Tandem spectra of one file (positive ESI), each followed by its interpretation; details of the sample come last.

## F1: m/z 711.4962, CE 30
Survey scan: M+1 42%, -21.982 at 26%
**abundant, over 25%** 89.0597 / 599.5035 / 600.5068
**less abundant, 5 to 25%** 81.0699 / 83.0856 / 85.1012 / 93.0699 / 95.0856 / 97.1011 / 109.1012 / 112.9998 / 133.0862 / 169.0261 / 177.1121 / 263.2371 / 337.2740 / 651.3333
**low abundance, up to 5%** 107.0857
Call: [M+H]+ of C40H71O8P; probably CCCCCC=CCC=CCCCCCCCC(=O)OCC(COP(=O)(O)OC)OC(=O)CCCCCCCC=CCC=CCCCCC or a near isomer. RT = 5.4 min.
Peaks: 599.5035 C39H67O4+; 337.2740 C21H37O3+; 263.2371 C18H31O+; 169.0261 C4H10O5P+; 112.9998 CH6O4P+; 109.1012 C8H13+; 107.0857 C8H11+; 97.1011 C7H13+; 95.0856 C7H11+; 93.0699 C7H9+; 85.1012 C6H13+; 83.0856 C6H11+; 81.0699 C6H9+
Candidates for C40H71O8P [M+H]+, with the chance of each: CCCCCC=CCC=CCCCCCCCC(=O)OCC(COP(=O)(O)OC)OC(=O)CCCCCCCC=CCC=CCCCCC 21%; none of these 79%

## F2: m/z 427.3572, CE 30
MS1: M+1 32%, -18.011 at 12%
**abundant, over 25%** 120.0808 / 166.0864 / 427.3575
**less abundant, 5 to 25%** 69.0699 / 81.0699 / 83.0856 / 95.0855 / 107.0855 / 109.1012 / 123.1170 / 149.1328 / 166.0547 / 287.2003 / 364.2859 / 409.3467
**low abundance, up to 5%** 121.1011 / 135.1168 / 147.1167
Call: Losses from the precursor: H2O to 409.3467. Low-mass fragments fit 166.0864 C9H12NO2+, 149.1328 C11H17+, 147.1167 C11H15+, 135.1168 C10H15+, 123.1170 C9H15+, 121.1011 C9H13+, 120.0808 C8H10N+, 109.1012 C8H13+, 107.0855 C8H11+, 95.0855 C7H11+, 83.0856 C6H11+, 81.0699 C6H9+, 69.0699 C5H9+. Often a marker: 120.0808 (phenylalanine immonium); isomers are possible. Formula: undetermined. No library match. RT = 5.5 min

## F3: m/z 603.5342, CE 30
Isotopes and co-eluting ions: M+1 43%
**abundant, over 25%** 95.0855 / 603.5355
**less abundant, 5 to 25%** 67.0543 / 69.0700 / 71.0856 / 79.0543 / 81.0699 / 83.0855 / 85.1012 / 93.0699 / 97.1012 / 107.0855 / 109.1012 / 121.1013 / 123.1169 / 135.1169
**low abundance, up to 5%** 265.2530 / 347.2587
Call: Best ion formula, uncertain: C39H71O4+. RT = 5.5 min.
Peaks: 603.5355 C39H71O4+ (precursor); 347.2587 C22H35O3+; 265.2530 C18H33O+; 135.1169 C10H15+; 123.1169 C9H15+; 121.1013 C9H13+; 109.1012 C8H13+; 107.0855 C8H11+; 97.1012 C7H13+; 95.0855 C7H11+; 93.0699 C7H9+; 85.1012 C6H13+; 83.0855 C6H11+; 81.0699 C6H9+; 79.0543 C6H7+; 71.0856 C5H11+; 69.0700 C5H9+; 67.0543 C5H7+

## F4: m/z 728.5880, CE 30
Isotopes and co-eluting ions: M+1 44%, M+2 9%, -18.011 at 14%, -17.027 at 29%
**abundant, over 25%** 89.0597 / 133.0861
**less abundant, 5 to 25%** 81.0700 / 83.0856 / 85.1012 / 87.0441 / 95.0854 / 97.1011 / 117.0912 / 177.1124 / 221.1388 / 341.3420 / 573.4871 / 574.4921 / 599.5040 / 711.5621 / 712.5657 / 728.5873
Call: Tentatively CCCCCCCCCCCCCCCCCCOCCOCCOCCOCCOCCOCCOCCOCCOCCOCCO or a related isomer (C38H78O11, [M+NH4]+). Likely class: Organooxygen compounds. RT = 5.5 min.
Peaks: 728.5873 C38H82NO11+ (precursor); 711.5621 C38H79O11+ (NH3 lost); 341.3420 C22H45O2+; 117.0912 C6H13O2+; 97.1011 C7H13+; 95.0854 C7H11+; 87.0441 C4H7O2+; 85.1012 C6H13+; 83.0856 C6H11+; 81.0700 C6H9+
Candidates for C38H78O11 [M+NH4]+, with the chance of each: CCCCCCCCCCCCCCCCCCOCCOCCOCCOCCOCCOCCOCCOCCOCCOCCO 50%; none of these 50%

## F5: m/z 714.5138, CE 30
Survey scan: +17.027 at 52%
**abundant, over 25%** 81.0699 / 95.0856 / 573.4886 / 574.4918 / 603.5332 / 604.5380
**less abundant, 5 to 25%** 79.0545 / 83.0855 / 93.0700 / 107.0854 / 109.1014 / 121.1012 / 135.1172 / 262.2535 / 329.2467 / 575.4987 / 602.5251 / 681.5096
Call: Low-mass fragments fit 135.1172 C10H15+, 121.1012 C9H13+, 109.1014 C8H13+, 107.0854 C8H11+, 95.0856 C7H11+, 93.0700 C7H9+, 83.0855 C6H11+, 81.0699 C6H9+, 79.0545 C6H7+. Formula: undetermined. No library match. RT = 5.5 min

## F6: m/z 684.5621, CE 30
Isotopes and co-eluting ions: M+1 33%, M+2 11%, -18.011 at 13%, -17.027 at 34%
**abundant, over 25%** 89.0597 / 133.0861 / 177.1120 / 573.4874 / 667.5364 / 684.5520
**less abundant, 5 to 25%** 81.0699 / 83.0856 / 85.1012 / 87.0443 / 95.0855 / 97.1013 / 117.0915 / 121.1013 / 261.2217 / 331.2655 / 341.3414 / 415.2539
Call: Tentatively CCCCCCCCCCCCCCCCCCOCCOCCOCCOCCOCCOCCOCCOCCOCCO or a related isomer (C36H74O10, [M+NH4]+). RT = 5.5 min.
Peaks: 667.5364 C36H75O10+ (NH3 lost); 415.2539 C18H39O10+; 341.3414 C22H45O2+; 261.2217 C18H29O+; 121.1013 C9H13+; 117.0915 C6H13O2+; 97.1013 C7H13+; 95.0855 C7H11+; 87.0443 C4H7O2+; 85.1012 C6H13+; 83.0856 C6H11+; 81.0699 C6H9+
Candidates for C36H74O10 [M+NH4]+, with the chance of each: CCCCCCCCCCCCCCCCCCOCCOCCOCCOCCOCCOCCOCCOCCOCCO 37%; none of these 63%

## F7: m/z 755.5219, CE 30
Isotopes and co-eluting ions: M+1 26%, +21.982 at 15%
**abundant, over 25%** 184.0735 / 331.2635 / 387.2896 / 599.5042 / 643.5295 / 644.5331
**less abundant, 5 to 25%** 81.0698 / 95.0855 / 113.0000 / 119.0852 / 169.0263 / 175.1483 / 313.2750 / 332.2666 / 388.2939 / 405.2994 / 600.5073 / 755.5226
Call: Low-mass fragments fit 119.0852 C9H11+, 95.0855 C7H11+, 81.0698 C6H9+. Formula: undetermined. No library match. RT = 5.5 min

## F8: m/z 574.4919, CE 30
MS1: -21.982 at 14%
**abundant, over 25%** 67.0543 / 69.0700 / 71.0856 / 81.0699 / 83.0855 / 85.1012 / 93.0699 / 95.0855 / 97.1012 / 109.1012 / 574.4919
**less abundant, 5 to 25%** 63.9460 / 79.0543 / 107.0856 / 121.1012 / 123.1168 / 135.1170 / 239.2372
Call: Low-mass fragments fit 135.1170 C10H15+, 123.1168 C9H15+, 121.1012 C9H13+, 109.1012 C8H13+, 107.0856 C8H11+, 97.1012 C7H13+, 95.0855 C7H11+, 93.0699 C7H9+, 85.1012 C6H13+, 83.0855 C6H11+, 81.0699 C6H9+, 79.0543 C6H7+, 71.0856 C5H11+, 69.0700 C5H9+, 67.0543 C5H7+. Formula: undetermined. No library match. RT = 5.5 min

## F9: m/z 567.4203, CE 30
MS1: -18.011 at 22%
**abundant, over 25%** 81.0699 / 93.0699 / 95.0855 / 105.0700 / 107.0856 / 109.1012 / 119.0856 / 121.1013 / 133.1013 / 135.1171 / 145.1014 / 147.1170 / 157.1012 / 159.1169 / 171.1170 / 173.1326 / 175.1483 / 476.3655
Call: Low-mass fragments fit 173.1326 C13H17+, 171.1170 C13H15+, 159.1169 C12H15+, 157.1012 C12H13+, 147.1170 C11H15+, 145.1014 C11H13+, 135.1171 C10H15+, 133.1013 C10H13+, 121.1013 C9H13+, 119.0856 C9H11+, 109.1012 C8H13+, 107.0856 C8H11+, 105.0700 C8H9+, 95.0855 C7H11+, 93.0699 C7H9+, 81.0699 C6H9+. Formula: undetermined. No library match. RT = 5.5 min

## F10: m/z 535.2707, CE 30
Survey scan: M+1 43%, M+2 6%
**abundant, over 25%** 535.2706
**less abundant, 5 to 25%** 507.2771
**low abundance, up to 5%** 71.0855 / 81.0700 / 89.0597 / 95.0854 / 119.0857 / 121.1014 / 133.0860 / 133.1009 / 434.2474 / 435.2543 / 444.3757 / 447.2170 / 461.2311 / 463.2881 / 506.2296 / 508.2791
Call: Losses from the precursor: CO to 507.2771. Low-mass fragments fit 133.1009 C10H13+, 133.0860 C6H13O3+, 121.1014 C9H13+, 119.0857 C9H11+, 95.0854 C7H11+, 89.0597 C4H9O2+, 81.0700 C6H9+, 71.0855 C5H11+. Often a marker: 133.0860 (polyethylene glycol unit), 89.0597 (polyethylene glycol unit); isomers are possible. Candidate ion formulas, none certain: C27H44NaO7S+ (86% of fragment height). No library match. RT = 5.5 min

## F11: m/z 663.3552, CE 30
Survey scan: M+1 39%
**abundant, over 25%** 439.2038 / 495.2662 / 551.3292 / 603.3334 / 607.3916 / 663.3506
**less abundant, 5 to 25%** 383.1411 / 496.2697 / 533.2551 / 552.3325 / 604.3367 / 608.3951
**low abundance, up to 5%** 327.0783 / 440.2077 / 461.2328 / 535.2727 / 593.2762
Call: Losses from the precursor: C2H4O2 to 603.3334. Candidate ion formulas, none certain: C38H52N2O6P+ (80% of fragment height). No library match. RT = 5.5 min

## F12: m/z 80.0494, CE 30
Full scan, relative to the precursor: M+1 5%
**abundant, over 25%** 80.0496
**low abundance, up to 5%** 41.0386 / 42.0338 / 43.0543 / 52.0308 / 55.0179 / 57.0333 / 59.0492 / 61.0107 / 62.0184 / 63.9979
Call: Best ion formula, uncertain: C5H6N+. RT = 5.5 min

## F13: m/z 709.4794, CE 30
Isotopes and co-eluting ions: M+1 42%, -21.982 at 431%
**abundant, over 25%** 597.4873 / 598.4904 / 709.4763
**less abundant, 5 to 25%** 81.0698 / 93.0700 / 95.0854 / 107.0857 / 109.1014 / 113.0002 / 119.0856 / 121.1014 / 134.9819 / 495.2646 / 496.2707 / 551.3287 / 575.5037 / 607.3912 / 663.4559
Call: C40H70O8P+; most likely C40H69O8P as [M+H]+. No structure assigned. This scan alone may not settle the call. RT = 5.6 min.
Peaks: 709.4763 C40H70O8P+ (precursor); 607.3912 C38H56O4P+; 597.4873 C39H65O4+; 575.5037 C37H67O4+; 121.1014 C9H13+; 119.0856 C9H11+; 113.0002 CH6O4P+; 109.1014 C8H13+; 107.0857 C8H11+; 95.0854 C7H11+; 93.0700 C7H9+; 81.0698 C6H9+
Candidates for C40H69O8P [M+H]+, with the chance of each: CCC=CCC=CCC=CCCCCCCCC(=O)OC(COC(=O)CCCCCCCC=CCC=CCCCCC)COP(=O)(O)OC 14%; none of these 86%

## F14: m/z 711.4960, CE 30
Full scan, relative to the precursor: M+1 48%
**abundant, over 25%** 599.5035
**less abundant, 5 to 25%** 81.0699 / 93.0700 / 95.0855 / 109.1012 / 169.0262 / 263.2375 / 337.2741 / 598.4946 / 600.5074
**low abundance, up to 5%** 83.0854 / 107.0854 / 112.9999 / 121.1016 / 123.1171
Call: Tentatively CCCCCC=CCC=CCCCCCCCC(=O)OCC(COP(=O)(O)OC)OC(=O)CCCCCCCC=CCC=CCCCCC or a related isomer (C40H71O8P, [M+H]+). Likely class: Glycerophospholipids. RT = 5.6 min.
Peaks: 599.5035 C39H67O4+; 337.2741 C21H37O3+; 263.2375 C18H31O+; 169.0262 C4H10O5P+; 123.1171 C9H15+; 121.1016 C9H13+; 112.9999 CH6O4P+; 109.1012 C8H13+; 107.0854 C8H11+; 95.0855 C7H11+; 93.0700 C7H9+; 83.0854 C6H11+; 81.0699 C6H9+
Candidates for C40H71O8P [M+H]+, with the chance of each: CCCCCC=CCC=CCCCCCCCC(=O)OCC(COP(=O)(O)OC)OC(=O)CCCCCCCC=CCC=CCCCCC 56%; none of these 44%

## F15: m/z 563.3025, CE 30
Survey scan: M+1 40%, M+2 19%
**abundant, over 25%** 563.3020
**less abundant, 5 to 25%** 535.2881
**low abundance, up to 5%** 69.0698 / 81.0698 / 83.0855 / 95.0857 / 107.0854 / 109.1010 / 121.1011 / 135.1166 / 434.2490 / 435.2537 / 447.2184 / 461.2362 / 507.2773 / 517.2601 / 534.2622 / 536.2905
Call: Losses from the precursor: C2H6O to 517.2601. Low-mass fragments fit 135.1166 C10H15+, 121.1011 C9H13+, 109.1010 C8H13+, 107.0854 C8H11+, 95.0857 C7H11+, 83.0855 C6H11+, 81.0698 C6H9+, 69.0698 C5H9+. Formula: undetermined. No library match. RT = 5.6 min

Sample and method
Species: Medicago sativa (alfalfa silage)
Mass spectrometer: Thermo Orbitrap Exploris 120
Material: alfalfa silage
Treatment: no inoculation (water spray control)
Method: positive mode
Run details: chromatography: Reversed phase; Phenomenex Kinetex HILIC (50 x 2.1 mm, 2.6 μm); sample source: CK Silage; factor: No inoculation
Dataset: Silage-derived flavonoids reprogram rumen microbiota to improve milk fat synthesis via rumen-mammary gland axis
